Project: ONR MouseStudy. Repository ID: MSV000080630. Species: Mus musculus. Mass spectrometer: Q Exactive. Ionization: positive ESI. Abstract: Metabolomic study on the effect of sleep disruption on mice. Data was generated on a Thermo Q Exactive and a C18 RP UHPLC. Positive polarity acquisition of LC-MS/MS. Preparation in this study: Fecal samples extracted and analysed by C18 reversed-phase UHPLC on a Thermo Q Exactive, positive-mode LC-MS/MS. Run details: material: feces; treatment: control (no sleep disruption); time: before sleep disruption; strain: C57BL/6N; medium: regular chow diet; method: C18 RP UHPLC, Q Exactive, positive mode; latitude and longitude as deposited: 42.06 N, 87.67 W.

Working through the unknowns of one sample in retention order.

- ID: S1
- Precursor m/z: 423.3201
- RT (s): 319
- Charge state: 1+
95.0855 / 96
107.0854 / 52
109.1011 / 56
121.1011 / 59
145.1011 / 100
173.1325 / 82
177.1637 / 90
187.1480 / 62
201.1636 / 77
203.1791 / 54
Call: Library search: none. Formula candidates: C24H43N2O4+, score 0.88. Top candidate: [M+H]+ of C24H42N2O4. Assuming C24H43N2O4+: fragment formulas: 203.1791 C15H23+, 201.1636 C15H21+, 187.1480 C14H19+, 177.1637 C13H21+, 173.1325 C13H17+, 145.1011 C11H13+, 109.1011 C8H13+, 107.0854 C8H11+, 95.0855 C7H11+.

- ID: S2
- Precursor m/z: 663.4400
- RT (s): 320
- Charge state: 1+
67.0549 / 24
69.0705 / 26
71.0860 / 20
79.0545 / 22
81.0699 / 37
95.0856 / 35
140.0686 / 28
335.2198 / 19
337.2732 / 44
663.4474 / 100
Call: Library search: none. No formula scored well. Low-mass fragments fit 95.0856 C7H11+, 81.0699 C6H9+, 79.0545 C6H7+, 71.0860 C5H11+, 69.0705 C5H9+, 67.0549 C5H7+.

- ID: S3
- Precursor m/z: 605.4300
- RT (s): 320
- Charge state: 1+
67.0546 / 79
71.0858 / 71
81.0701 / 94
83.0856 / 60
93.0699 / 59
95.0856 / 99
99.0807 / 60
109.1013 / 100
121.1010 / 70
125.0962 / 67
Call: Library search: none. Formula candidates: C38H57N2O4+, score 0.11. Low-mass fragments fit 109.1013 C8H13+, 99.0807 C6H11O+, 95.0856 C7H11+, 93.0699 C7H9+, 83.0856 C6H11+, 81.0701 C6H9+, 71.0858 C5H11+, 67.0546 C5H7+.

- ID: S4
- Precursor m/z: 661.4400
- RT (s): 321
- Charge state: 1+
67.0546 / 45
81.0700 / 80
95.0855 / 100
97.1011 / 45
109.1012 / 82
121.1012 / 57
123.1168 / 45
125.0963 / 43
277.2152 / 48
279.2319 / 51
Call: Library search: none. No formula scored well. Low-mass fragments fit 125.0963 C8H13O+, 123.1168 C9H15+, 109.1012 C8H13+, 97.1011 C7H13+, 95.0855 C7H11+, 81.0700 C6H9+, 67.0546 C5H7+.

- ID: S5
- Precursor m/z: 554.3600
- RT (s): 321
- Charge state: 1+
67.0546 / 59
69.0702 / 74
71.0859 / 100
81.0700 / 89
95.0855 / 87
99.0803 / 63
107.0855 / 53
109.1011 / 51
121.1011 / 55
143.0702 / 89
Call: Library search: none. No formula scored well. Low-mass fragments fit 109.1011 C8H13+, 107.0855 C8H11+, 95.0855 C7H11+, 81.0700 C6H9+, 71.0859 C5H11+, 69.0702 C5H9+, 67.0546 C5H7+.

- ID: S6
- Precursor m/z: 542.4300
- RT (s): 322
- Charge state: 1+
57.0704 / 43 [C4H9+]
71.0859 / 38 [C5H11+]
81.0700 / 41 [C6H9+]
85.1014 / 27 [C6H13+]
89.0598 / 100 [C4H9O2+]
95.0856 / 33 [C7H11+]
107.0855 / 26 [C8H11+]
109.1014 / 25 [C8H13+]
121.1009 / 25
133.0859 / 63
Call: Tentatively CCCCCCCCCCCOCCOCCOCCOCCOCCOCCOCCOCCO or a related isomer (C27H56O9, [M+NH4]+). Class: Organooxygen compounds.
Chance of each structure for C27H56O9 [M+NH4]+: CCCCCCCCCCCOCCOCCOCCOCCOCCOCCOCCOCCO (42%); not listed (58%)

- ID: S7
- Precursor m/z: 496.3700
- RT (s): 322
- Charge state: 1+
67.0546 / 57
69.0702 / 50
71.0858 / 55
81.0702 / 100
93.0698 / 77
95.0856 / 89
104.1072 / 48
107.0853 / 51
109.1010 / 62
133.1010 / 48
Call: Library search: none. No formula scored well. Low-mass fragments fit 109.1010 C8H13+, 107.0853 C8H11+, 104.1072 C5H14NO+, 95.0856 C7H11+, 93.0698 C7H9+, 81.0702 C6H9+, 71.0858 C5H11+, 69.0702 C5H9+, 67.0546 C5H7+. Possible markers: 104.1072 (choline).

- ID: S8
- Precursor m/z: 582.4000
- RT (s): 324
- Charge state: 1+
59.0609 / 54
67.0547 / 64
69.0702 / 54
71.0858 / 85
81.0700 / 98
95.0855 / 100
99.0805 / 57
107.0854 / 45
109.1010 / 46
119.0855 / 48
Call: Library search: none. No formula scored well. Low-mass fragments fit 119.0855 C9H11+, 109.1010 C8H13+, 107.0854 C8H11+, 95.0855 C7H11+, 81.0700 C6H9+, 71.0858 C5H11+, 69.0702 C5H9+, 67.0547 C5H7+, 59.0609 C2H7N2+.

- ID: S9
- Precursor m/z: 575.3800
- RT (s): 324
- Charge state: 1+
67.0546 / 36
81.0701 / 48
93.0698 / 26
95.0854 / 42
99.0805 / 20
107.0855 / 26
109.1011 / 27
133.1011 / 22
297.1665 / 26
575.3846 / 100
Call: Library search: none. Formula candidates: C31H51N4O6+, score 0.11. Low-mass fragments fit 109.1011 C8H13+, 107.0855 C8H11+, 95.0854 C7H11+, 93.0698 C7H9+, 81.0701 C6H9+, 67.0546 C5H7+.

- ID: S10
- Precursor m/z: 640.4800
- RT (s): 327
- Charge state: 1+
67.0546 / 7 [C5H7+]
71.0858 / 7 [C5H11+]
81.0700 / 11 [C6H9+]
95.0854 / 9 [C7H11+]
97.1012 / 7 [C7H13+]
107.0856 / 7 [C8H11+]
165.0911 / 100 [C10H13O2+]
166.0943 / 8
293.2107 / 14 [C18H29O3+]
343.2220 / 37
Call: Best ion formula, uncertain: C36H66NO8+. This scan alone may not settle the call.

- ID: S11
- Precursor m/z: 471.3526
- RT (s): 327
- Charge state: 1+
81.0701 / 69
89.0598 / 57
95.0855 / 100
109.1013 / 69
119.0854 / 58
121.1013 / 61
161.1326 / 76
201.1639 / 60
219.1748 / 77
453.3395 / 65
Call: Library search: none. Formula candidates: C24H47N4O5+, score 0.23. Low-mass fragments fit 161.1326 C12H17+, 119.0854 C9H11+, 109.1013 C8H13+, 95.0855 C7H11+, 89.0598 C4H9O2+, 81.0701 C6H9+. Possible markers: 89.0598 (polyethylene glycol unit).

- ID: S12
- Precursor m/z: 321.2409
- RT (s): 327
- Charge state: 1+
81.0701 / 9 [C6H9+]
89.0597 / 7
95.0855 / 9 [C7H11+]
109.1011 / 6 [C8H13+]
116.9718 / 7
118.9675 / 7
139.9875 / 11
141.9832 / 9
151.0962 / 5
321.2412 / 100 [precursor]
Call: Likely formula C18H34O3 ([M+Na]+, ion C18H34NaO3+). This ion alone may not settle the call.

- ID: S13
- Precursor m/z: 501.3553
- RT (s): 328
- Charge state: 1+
81.0701 / 6 [C6H9+]
95.0855 / 11 [C7H11+]
109.1012 / 7 [C8H13+]
121.1012 / 6
135.1167 / 7 [C10H15+]
163.1482 / 6 [C12H19+]
203.1792 / 6 [C15H23+]
279.1562 / 6 [C14H24NaO4+]
423.3625 / 6
501.3561 / 100 [precursor]
Call: Best ion formula, uncertain: C29H50NaO5+.

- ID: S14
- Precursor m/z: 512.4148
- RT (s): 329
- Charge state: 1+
57.0704 / 27 [C4H9+]
71.0858 / 21 [C5H11+]
73.0651 / 6 [C4H9O+]
85.1013 / 19 [C6H13+]
89.0597 / 100 [C4H9O2+]
97.1011 / 7 [C7H13+]
133.0859 / 51
177.1124 / 15 [C8H17O4+]
327.2000 / 8 [C14H31O8+]
495.3888 / 7 [C26H55O8+]
Call: Tentatively Dodecylheptaglycol, CCCCCCCCCCCCOCCOCCOCCOCCOCCOCCOCCO or a related isomer (C26H54O8, [M+NH4]+).
Chance of each structure for C26H54O8 [M+NH4]+: Dodecylheptaglycol, CCCCCCCCCCCCOCCOCCOCCOCCOCCOCCOCCO (52%); not listed (48%)

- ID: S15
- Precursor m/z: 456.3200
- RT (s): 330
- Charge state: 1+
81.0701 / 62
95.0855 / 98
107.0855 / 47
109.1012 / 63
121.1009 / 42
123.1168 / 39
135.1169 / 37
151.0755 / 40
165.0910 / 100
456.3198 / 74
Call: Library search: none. Formula candidates: C27H42N3O3+, score 0.09. Low-mass fragments fit 135.1169 C10H15+, 123.1168 C9H15+, 109.1012 C8H13+, 107.0855 C8H11+, 95.0855 C7H11+, 81.0701 C6H9+.

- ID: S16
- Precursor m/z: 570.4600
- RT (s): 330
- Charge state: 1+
57.0704 / 28 [C4H9+]
71.0858 / 32 [C5H11+]
73.0286 / 27 [C3H5O2+]
81.0700 / 6 [C6H9+]
85.1013 / 23 [C6H13+]
89.0598 / 100 [C4H9O2+]
127.0391 / 6 [C6H7O3+]
133.0858 / 61
177.1122 / 19 [C8H17O4+]
371.2281 / 10 [C16H35O9+]
Call: Tentatively CCCCCCCCCCCCCOCCOCCOCCOCCOCCOCCOCCOCCO or a related isomer (C29H60O9, [M+NH4]+). Class: Organooxygen compounds.
Chance of each structure for C29H60O9 [M+NH4]+: CCCCCCCCCCCCCOCCOCCOCCOCCOCCOCCOCCOCCO (41%); CC(C)CCCCCCCCCCOCCOCCOCCOCCOCCOCCOCCOCCO (10%); not listed (49%)

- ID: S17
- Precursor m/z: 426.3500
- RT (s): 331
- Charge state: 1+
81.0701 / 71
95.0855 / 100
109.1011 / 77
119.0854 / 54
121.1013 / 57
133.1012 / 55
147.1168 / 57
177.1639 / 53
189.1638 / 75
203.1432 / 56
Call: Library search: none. No formula scored well. Low-mass fragments fit 147.1168 C11H15+, 119.0854 C9H11+, 109.1011 C8H13+, 95.0855 C7H11+, 81.0701 C6H9+.

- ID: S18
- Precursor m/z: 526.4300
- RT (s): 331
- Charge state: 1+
57.0704 / 28 [C4H9+]
71.0858 / 28 [C5H11+]
73.0287 / 21 [C3H5O2+]
85.1013 / 24 [C6H13+]
87.0441 / 5 [C4H7O2+]
89.0598 / 100
99.1168 / 5 [C7H15+]
133.0859 / 66
177.1122 / 18
327.2012 / 18 [C14H31O8+]
Call: Tentatively CCCCCCCCCCCCCOCCOCCOCCOCCOCCOCCOCCO or a related isomer (C27H56O8, [M+NH4]+). Class: Organooxygen compounds.
Chance of each structure for C27H56O8 [M+NH4]+: CCCCCCCCCCCCCOCCOCCOCCOCCOCCOCCOCCO (68%); CC(C)CCCCCCCCCCOCCOCCOCCOCCOCCOCCOCCO (4%); not listed (28%)

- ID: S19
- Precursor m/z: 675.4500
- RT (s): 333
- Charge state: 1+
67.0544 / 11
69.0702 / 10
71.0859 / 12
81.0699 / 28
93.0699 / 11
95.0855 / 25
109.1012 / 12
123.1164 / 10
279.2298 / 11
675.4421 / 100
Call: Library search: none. No formula scored well. Low-mass fragments fit 123.1164 C9H15+, 109.1012 C8H13+, 95.0855 C7H11+, 93.0699 C7H9+, 81.0699 C6H9+, 71.0859 C5H11+, 69.0702 C5H9+, 67.0544 C5H7+.

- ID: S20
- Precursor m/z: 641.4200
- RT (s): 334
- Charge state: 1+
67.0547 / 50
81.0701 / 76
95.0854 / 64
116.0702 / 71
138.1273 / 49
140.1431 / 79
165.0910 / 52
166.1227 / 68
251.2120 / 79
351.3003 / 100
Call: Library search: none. No formula scored well. Low-mass fragments fit 140.1431 C9H18N+, 138.1273 C9H16N+, 116.0702 C5H10NO2+, 95.0854 C7H11+, 81.0701 C6H9+, 67.0547 C5H7+.

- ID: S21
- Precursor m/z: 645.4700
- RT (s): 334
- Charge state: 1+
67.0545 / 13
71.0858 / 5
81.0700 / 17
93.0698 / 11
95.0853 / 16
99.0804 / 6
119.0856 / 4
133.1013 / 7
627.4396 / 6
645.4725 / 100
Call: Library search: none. Formula candidates: C39H65O7+, score 0.46. Low-mass fragments fit 119.0856 C9H11+, 95.0853 C7H11+, 93.0698 C7H9+, 81.0700 C6H9+, 71.0858 C5H11+, 67.0545 C5H7+.

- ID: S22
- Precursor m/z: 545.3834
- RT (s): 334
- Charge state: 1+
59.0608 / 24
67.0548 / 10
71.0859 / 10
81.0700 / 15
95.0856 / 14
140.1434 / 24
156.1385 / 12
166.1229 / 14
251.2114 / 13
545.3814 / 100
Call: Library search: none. Formula candidates: C34H49N4O2+, score 0.15; C32H54N2O3P+, score 0.11. Low-mass fragments fit 140.1434 C9H18N+, 95.0856 C7H11+, 81.0700 C6H9+, 71.0859 C5H11+, 67.0548 C5H7+, 59.0608 C2H7N2+.

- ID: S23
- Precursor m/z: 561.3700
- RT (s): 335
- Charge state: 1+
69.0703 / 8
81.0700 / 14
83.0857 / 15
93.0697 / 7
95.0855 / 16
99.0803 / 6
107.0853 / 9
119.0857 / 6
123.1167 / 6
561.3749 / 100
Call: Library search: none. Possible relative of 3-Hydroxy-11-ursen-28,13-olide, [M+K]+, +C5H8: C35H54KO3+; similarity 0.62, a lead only. Formula candidates: C40H49O2+, score 0.14. Low-mass fragments fit 123.1167 C9H15+, 119.0857 C9H11+, 107.0853 C8H11+, 95.0855 C7H11+, 93.0697 C7H9+, 83.0857 C6H11+, 81.0700 C6H9+, 69.0703 C5H9+.

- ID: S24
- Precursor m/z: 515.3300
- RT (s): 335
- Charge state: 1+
69.0702 / 7 [C5H9+]
81.0699 / 17 [C6H9+]
95.0855 / 17 [C7H11+]
107.0856 / 7 [C8H11+]
109.1012 / 11 [C8H13+]
121.1009 / 11
123.1164 / 7 [C9H15+]
135.1165 / 6 [C10H15+]
151.1122 / 6 [C10H15O+]
515.3306 / 100 [precursor]
Call: Best ion formula, uncertain: C29H48NaO6+. This ion alone may not settle the call.

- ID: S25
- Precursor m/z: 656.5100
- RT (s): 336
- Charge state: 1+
67.0546 / 52 [C5H7+]
81.0701 / 60 [C6H9+]
93.0698 / 41 [C7H9+]
95.0856 / 47 [C7H11+]
107.0855 / 41 [C8H11+]
109.1012 / 40 [C8H13+]
125.0961 / 41 [C8H13O+]
147.1167 / 35 [C11H15+]
173.1170 / 35 [C9H17O3+]
277.2158 / 100 [C18H29O2+]
Call: Likely formula C37H66O8 ([M+NH4]+, ion C37H70NO8+).

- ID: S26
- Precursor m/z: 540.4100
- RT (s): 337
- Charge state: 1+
57.0704 / 43 [C4H9+]
59.0498 / 22 [C3H7O+]
71.0858 / 55 [C5H11+]
73.0287 / 68 [C3H5O2+]
81.0702 / 26 [C6H9+]
85.1014 / 26 [C6H13+]
89.0597 / 100 [C4H9O2+]
95.0855 / 38 [C7H11+]
133.0858 / 56
327.2013 / 19 [C14H31O8+]
Call: Likely formula C27H54O9 ([M+NH4]+, ion C27H58NO9+).
Chance of each structure for C27H54O9 [M+NH4]+: CCCCCCCCCCCCC(=O)OCCOCCOCCOCCOCCOCCOCCO (in silico) (12%); not listed (88%)

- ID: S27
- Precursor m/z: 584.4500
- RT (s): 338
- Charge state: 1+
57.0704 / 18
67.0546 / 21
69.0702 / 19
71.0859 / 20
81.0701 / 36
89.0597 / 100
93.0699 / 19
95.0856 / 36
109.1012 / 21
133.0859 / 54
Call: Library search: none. Formula candidates: C33H62NO7+, score 0.51. Assuming C33H62NO7+: fragments: 109.1012 C8H13+, 95.0856 C7H11+, 93.0699 C7H9+, 81.0701 C6H9+, 71.0859 C5H11+, 69.0702 C5H9+, 67.0546 C5H7+, 57.0704 C4H9+.

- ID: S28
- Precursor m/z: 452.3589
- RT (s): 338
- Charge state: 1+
57.0704 / 34 [C4H9+]
71.0859 / 32 [C5H11+]
73.0287 / 49 [C3H5O2+]
85.1013 / 20 [C6H13+]
89.0598 / 100 [C4H9O2+]
95.0857 / 10 [C7H11+]
133.0859 / 55
177.1126 / 10 [C8H17O4+]
239.1489 / 36 [C10H23O6+]
407.3351 / 15 [C22H47O6+]
Call: Likely formula C23H46O7 ([M+NH4]+, ion C23H50NO7+). Class: Carboxylic acids and derivatives.
Chance of each structure for C23H46O7 [M+NH4]+: CCCCCCCCCCCCOCCOCCOCCOCCOCCOC=O (in silico) (9%); C=CCCCCCCCCCOCCOCCOCCOCCOCCOCCO (7%); not listed (84%)

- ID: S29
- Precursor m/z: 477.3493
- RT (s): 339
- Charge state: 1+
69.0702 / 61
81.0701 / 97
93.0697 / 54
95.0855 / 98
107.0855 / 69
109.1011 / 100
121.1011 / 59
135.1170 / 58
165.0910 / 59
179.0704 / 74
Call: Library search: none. Formula candidates: C29H50O3P+, score 0.19. Low-mass fragments fit 135.1170 C10H15+, 109.1011 C8H13+, 107.0855 C8H11+, 95.0855 C7H11+, 93.0697 C7H9+, 81.0701 C6H9+, 69.0702 C5H9+.

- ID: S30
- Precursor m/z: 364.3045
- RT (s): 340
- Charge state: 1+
57.0704 / 17 [C4H9+]
71.0858 / 14 [C5H11+]
73.0287 / 62 [C3H5O2+]
85.1013 / 9 [C6H13+]
89.0598 / 88
107.0701 / 5 [C4H11O3+]
133.0859 / 17
151.0966 / 100 [C6H15O4+]
152.1000 / 6
179.0922 / 6 [C7H15O5+]
Call: [M+NH4]+ of C19H38O5; probably 2-[2-(2-dodecoxyethoxy)ethoxy]ethyl formate, CCCCCCCCCCCCOCCOCCOCCOC=O or a near isomer. Class: Carboxylic acids and derivatives.
Chance of each structure for C19H38O5 [M+NH4]+: 2-[2-(2-dodecoxyethoxy)ethoxy]ethyl formate, CCCCCCCCCCCCOCCOCCOCCOC=O (71%); not listed (29%)
